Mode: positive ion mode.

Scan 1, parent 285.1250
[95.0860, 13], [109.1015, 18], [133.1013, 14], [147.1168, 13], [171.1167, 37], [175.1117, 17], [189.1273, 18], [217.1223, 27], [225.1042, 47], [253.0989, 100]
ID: Losses from the precursor: CH4O to 253.0989, C2H4O2 to 225.1042. Best ion formula, uncertain: C15H22ClO3+. It comes off at 9.6 min.

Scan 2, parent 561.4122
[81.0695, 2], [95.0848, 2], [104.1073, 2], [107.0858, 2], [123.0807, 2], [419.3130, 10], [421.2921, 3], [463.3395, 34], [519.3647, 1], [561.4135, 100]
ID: Main product ions: 463.3395 C26H48NaO5+, 421.2921 C23H42NaO5+, 419.3130 C24H44NaO4+, 107.0858 C8H11+, 95.0848 C7H11+, 81.0695 C6H9+. Best ion formula, uncertain: C32H58NaO6+. It comes off at 10.1 min.

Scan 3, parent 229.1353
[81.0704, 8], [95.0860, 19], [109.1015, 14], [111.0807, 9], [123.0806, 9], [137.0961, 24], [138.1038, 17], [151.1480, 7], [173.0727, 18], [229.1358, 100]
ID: Losses from the precursor: C4H8 to 173.0727. Peaks explained: 173.0727 C9H14ClO+, 137.0961 C9H13O+, 95.0860 C7H11+. Ion C13H22ClO+, likely [M+H]+ of C13H21ClO; structure open. It comes off at 10.1 min.

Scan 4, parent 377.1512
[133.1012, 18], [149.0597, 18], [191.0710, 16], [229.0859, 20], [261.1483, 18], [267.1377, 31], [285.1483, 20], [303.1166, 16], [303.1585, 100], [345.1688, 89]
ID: Probably not a sample metabolite as such: calcium adduct ion, CaC18H27NO5+. It comes off at 9.2 min.

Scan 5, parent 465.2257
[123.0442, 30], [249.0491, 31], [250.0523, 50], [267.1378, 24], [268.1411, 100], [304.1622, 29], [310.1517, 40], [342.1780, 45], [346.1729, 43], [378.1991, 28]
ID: Fragments with one fitting formula: 123.0442 C7H7O2+. No confident formula. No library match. It comes off at 9.2 min.

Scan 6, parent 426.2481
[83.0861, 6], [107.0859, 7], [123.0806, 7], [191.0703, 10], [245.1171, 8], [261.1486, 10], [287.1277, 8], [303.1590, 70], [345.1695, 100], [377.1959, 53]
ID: Peaks explained: 377.1959 C21H29O6+, 345.1695 C20H25O5+, 261.1486 C16H21O3+, 191.0703 C11H11O3+. Ion C22H36NO7+, likely [M+NH4]+ of C22H32O7; structure open. It comes off at 9.6 min.

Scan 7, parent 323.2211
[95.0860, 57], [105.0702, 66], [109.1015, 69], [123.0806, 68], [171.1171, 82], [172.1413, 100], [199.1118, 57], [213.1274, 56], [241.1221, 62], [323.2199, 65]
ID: Fragments with one fitting formula: 109.1015 C8H13+, 105.0702 C8H9+, 95.0860 C7H11+. No confident formula. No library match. It comes off at 9.8 min.

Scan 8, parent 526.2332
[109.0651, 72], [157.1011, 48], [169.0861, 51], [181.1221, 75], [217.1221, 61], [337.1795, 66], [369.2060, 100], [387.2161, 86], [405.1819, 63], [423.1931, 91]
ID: Fragments with one fitting formula: 169.0861 C9H13O3+, 157.1011 C12H13+, 109.0651 C7H9O+. Candidate ion formulas, none certain: C31H32N3O5+ 0.42. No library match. It comes off at 9.6 min.

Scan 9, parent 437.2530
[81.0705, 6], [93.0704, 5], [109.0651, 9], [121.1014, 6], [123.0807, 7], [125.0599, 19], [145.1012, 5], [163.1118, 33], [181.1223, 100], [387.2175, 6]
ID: Fragment formulas: 181.1223 C11H17O2+, 163.1118 C11H15O+. Ion C24H37O7+, likely [M+H]+ of C24H36O7; structure open. It comes off at 9.7 min.

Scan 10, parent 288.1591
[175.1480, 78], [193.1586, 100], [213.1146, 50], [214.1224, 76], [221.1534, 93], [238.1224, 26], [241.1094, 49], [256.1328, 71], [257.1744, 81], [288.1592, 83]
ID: Losses from the precursor: CH4O to 256.1328. Main product ions: 256.1328 C16H18NO2+, 238.1224 C16H16NO+, 221.1534 C14H21O2+, 214.1224 C14H16NO+, 175.1480 C13H19+. Ion C17H22NO3+, likely [M+H]+ of C17H21NO3; structure open. It comes off at 9.6 min.

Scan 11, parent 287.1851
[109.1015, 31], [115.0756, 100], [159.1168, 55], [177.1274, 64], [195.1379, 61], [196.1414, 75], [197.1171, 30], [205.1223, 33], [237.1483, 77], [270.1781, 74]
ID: Fragments: 237.1483 C14H21O3+, 115.0756 C6H11O2+. Ion C15H27O5+, likely [M+H]+ of C15H26O5; structure open. It comes off at 9.8 min.

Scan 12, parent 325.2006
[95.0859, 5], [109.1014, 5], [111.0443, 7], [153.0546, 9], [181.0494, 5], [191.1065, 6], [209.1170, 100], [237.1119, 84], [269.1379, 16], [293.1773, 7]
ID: Losses from the precursor: C4H8 to 269.1379. Peaks explained: 237.1119 C13H17O4+, 209.1170 C12H17O3+. Ion C18H29O5+, likely [M+H]+ of C18H28O5; structure open. It comes off at 10.0 min.

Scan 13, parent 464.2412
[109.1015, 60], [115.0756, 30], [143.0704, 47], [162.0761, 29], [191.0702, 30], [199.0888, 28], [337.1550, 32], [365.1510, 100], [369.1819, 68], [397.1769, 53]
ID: Fragments with one fitting formula: 162.0761 C6H12NO4+, 143.0704 C7H11O3+, 115.0756 C6H11O2+, 109.1015 C8H13+. No confident formula. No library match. It comes off at 9.5 min.

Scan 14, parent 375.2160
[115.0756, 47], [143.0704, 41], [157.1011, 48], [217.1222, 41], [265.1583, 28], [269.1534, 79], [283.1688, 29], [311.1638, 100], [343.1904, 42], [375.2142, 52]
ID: Losses from the precursor: CH4O to 343.1904. Candidate ion formulas, none certain: C22H31O5+ 0.72. If C22H31O5+: main product ions: 311.1638 C20H23O3+, 269.1534 C18H21O2+, 157.1011 C12H13+. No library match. It comes off at 10.1 min.

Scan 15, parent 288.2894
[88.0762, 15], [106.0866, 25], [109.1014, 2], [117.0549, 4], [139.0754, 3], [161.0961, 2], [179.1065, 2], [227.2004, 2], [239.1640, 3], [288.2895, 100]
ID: Assigned ions: 109.1014 C8H13+, 106.0866 C4H12NO2+, 88.0762 C4H10NO+. Composition C17H38NO2+; not identified further. It comes off at 9.2 min.
Candidates for C17H34O2 [M+NH4]+, with the chance of each: FA 17:0, CCCCCCCCCCCCCCCCC(=O)O (0.30) | Methyl hexadecanoate, CCCCCCCCCCCCCCCC(=O)OC (0.26) | other (0.44)

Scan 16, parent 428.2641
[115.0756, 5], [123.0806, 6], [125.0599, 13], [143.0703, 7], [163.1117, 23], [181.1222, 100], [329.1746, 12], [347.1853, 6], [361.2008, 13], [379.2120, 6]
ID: Main product ions: 361.2008 C21H29O5+, 329.1746 C20H25O4+, 181.1222 C11H17O2+, 163.1117 C11H15O+, 143.0703 C7H11O3+, 125.0599 C7H9O2+. Ion C22H38NO7+, likely [M+NH4]+ of C22H34O7; structure open. It comes off at 9.4 min.

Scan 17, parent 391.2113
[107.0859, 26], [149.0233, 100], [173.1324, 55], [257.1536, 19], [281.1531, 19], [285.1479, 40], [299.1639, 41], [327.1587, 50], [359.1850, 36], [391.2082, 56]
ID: Losses from the precursor: CH4O to 359.1850. Candidate ion formulas, none certain: C22H31O6+ 0.85. If C22H31O6+: fragment formulas: 173.1324 C13H17+, 149.0233 C8H5O3+. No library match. It comes off at 9.5 min.

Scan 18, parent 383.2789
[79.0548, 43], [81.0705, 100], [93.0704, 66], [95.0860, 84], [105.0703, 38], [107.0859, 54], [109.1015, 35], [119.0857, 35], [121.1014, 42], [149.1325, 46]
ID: Fragment formulas: 95.0860 C7H11+, 93.0704 C7H9+, 81.0705 C6H9+. Ion C22H39O5+, likely [M+H]+ of C22H38O5; structure open. Class: Fatty Acyls. It comes off at 9.4 min.

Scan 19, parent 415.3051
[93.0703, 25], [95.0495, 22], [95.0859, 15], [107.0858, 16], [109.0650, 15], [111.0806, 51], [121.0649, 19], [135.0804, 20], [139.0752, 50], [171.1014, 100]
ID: Fragment formulas: 171.1014 C9H15O3+, 139.0752 C8H11O2+, 111.0806 C7H11O+. Best ion formula, uncertain: C23H43O6+. It comes off at 10.0 min.

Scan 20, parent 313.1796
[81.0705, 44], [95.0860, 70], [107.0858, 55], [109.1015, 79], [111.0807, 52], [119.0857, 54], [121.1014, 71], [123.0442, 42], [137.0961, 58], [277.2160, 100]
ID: Assigned ions: 137.0961 C9H13O+, 109.1015 C8H13+, 107.0858 C8H11+, 95.0860 C7H11+. Best ion formula, uncertain: C20H25O3+. It comes off at 9.9 min.

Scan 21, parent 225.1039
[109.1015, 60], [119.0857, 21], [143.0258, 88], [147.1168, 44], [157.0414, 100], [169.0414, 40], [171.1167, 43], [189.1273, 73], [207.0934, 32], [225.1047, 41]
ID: Losses from the precursor: H2O to 207.0934, HCl to 189.1273, C4H8 to 169.0414, C5H8 to 157.0414. Fragments: 189.1273 C13H17O+, 157.0414 C8H10ClO+, 143.0258 C7H8ClO+, 109.1015 C8H13+. Ion C13H18ClO+, likely [M+H]+ of C13H17ClO; structure open. It comes off at 10.0 min.

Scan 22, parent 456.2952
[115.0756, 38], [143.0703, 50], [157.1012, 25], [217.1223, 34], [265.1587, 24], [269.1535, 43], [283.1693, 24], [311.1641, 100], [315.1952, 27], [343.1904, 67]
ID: Fragments with one fitting formula: 157.1012 C12H13+, 143.0703 C7H11O3+, 115.0756 C6H11O2+. No confident formula. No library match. It comes off at 10.1 min.

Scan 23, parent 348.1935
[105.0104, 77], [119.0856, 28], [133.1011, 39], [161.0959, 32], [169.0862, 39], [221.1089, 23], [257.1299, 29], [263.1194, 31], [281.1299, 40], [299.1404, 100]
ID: Losses from the precursor: C3H9NO2 to 257.1299. Ion C17H31ClNO4+, likely [M+NH4]+ of C17H27ClO4; structure open. Another ion of the same compound would help confirm this. It comes off at 10.0 min.

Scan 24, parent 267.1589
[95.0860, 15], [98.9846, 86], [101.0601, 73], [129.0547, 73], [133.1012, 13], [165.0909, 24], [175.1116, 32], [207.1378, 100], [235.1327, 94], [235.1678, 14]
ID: Losses from the precursor: CH4O to 235.1327, C2H4O2 to 207.1378. Fragment formulas: 235.1327 C14H19O3+, 207.1378 C13H19O2+, 175.1116 C12H15O+, 165.0909 C10H13O2+, 129.0547 C6H9O3+, 101.0601 C5H9O2+. Ion C15H23O4+, likely [M+H]+ of C15H22O4; structure open. It comes off at 10.1 min.

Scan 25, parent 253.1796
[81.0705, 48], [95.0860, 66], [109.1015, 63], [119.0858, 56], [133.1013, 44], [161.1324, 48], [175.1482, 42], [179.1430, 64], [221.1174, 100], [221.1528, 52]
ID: Losses from the precursor: CH4O to 221.1528. Peaks explained: 179.1430 C12H19O+, 109.1015 C8H13+, 95.0860 C7H11+. Composition C15H25O3+; not identified further. It comes off at 10.0 min.

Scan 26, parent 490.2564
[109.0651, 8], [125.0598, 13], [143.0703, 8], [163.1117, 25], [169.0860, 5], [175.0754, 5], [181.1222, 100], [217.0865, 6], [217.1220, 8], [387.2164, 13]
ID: Fragments with one fitting formula: 163.1117 C11H15O+, 143.0703 C7H11O3+, 125.0598 C7H9O2+, 109.0651 C7H9O+. Candidate ion formulas, none certain: C23H41NO8P+ 0.30. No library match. It comes off at 9.9 min.

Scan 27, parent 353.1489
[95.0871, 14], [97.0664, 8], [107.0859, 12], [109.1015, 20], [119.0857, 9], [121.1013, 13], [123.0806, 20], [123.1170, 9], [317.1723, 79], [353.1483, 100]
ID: Losses from the precursor: HCl to 317.1723. Assigned ions: 317.1723 C17H26NaO4+, 123.1170 C9H15+, 119.0857 C9H11+, 109.1015 C8H13+, 107.0859 C8H11+. Ion C17H27ClNaO4+, likely [M+Na]+ of C17H27ClO4; structure open. It comes off at 10.1 min.

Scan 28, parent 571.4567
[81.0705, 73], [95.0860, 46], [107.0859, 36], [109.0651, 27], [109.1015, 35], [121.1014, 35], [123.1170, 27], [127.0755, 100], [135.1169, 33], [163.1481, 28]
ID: Fragments with one fitting formula: 135.1169 C10H15+, 127.0755 C7H11O2+, 109.1015 C8H13+, 107.0859 C8H11+, 95.0860 C7H11+. No confident formula. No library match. It comes off at 10.1 min.

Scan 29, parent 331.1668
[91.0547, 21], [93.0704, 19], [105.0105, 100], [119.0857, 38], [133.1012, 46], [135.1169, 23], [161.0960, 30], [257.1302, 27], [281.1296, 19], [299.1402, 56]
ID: Losses from the precursor: CH4O to 299.1402. Candidate ion formulas, none certain: C16H28O5P+ 0.65. If right, neutral C16H27O5P, [M+H]+. If C16H28O5P+: main product ions: 299.1402 C15H24O4P+, 161.0960 C11H13O+, 119.0857 C9H11+. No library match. It comes off at 10.0 min.

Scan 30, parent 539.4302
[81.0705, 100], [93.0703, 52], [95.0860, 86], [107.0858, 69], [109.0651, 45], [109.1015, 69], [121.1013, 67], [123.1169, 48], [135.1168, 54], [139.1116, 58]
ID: Fragments with one fitting formula: 139.1116 C9H15O+, 135.1168 C10H15+, 109.1015 C8H13+, 107.0858 C8H11+, 95.0860 C7H11+. No confident formula. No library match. It comes off at 10.1 min.

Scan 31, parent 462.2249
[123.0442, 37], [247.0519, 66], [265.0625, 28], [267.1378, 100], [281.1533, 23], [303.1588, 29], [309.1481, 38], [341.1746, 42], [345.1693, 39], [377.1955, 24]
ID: Candidate ion formulas, none certain: C21H37NO8P+ 0.70. If right, neutral C21H36NO8P, [M+H]+. If C21H37NO8P+: fragments: 267.1378 C18H19O2+, 247.0519 C13H12O3P+. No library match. It comes off at 9.4 min.

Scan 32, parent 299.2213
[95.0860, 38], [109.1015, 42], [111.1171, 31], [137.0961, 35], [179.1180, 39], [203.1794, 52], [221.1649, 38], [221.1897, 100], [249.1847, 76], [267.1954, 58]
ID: Losses from the precursor: CH4O to 267.1954. Candidate ion formulas, none certain: C17H31O4+ 0.86. If right, neutral C17H30O4, [M+H]+. If C17H31O4+: main product ions: 267.1954 C16H27O3+, 249.1847 C16H25O2+, 221.1897 C15H25O+, 203.1794 C15H23+, 109.1015 C8H13+, 95.0860 C7H11+. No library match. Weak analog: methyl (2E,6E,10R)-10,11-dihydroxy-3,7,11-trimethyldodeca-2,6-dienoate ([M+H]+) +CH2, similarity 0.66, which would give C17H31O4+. It comes off at 10.1 min.

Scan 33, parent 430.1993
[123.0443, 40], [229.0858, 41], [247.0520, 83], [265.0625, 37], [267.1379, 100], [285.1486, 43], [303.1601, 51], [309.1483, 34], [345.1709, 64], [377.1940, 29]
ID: Fragments with one fitting formula: 123.0443 C7H7O2+. No confident formula. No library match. It comes off at 9.3 min.

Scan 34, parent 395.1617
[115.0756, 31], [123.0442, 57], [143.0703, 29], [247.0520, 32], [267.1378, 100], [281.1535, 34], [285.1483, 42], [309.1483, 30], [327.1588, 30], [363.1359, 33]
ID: Probably not a sample metabolite as such: calcium adduct ion, CaC18H29NO6+. It comes off at 9.2 min.

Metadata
Source given for the study: environmental samples
Acquired on: Q Exactive
Sample: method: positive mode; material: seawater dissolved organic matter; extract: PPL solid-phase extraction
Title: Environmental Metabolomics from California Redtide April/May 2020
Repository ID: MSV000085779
